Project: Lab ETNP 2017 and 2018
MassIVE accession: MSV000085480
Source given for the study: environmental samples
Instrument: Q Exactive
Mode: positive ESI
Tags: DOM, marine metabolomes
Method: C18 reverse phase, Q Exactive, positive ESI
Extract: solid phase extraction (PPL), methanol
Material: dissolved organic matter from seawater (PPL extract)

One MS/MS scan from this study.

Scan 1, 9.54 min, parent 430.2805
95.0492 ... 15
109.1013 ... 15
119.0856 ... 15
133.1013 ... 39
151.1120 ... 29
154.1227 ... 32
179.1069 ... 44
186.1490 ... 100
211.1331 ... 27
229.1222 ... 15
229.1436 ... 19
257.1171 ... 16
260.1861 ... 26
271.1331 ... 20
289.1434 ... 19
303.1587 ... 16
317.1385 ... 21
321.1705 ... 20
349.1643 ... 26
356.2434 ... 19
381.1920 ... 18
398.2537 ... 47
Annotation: Ion C22H40NO7+, likely [M+H]+ of C22H39NO7; structure open. (p = 0.81).
Assigned peaks: 95.0492: C6H7O+ | 109.1013: C8H13+ | 119.0856: C9H11+ | 133.1013: C10H13+ | 151.1120: C10H15O+ | 154.1227: C9H16NO+ | 179.1069: C11H15O2+ | 186.1490: C10H20NO2+ | 211.1331: C12H19O3+ | 229.1222: C15H17O2+ | 229.1436: C12H21O4+ | 260.1861: C13H26NO4+ | 356.2434: C19H34NO5+ | 398.2537: C21H36NO6+
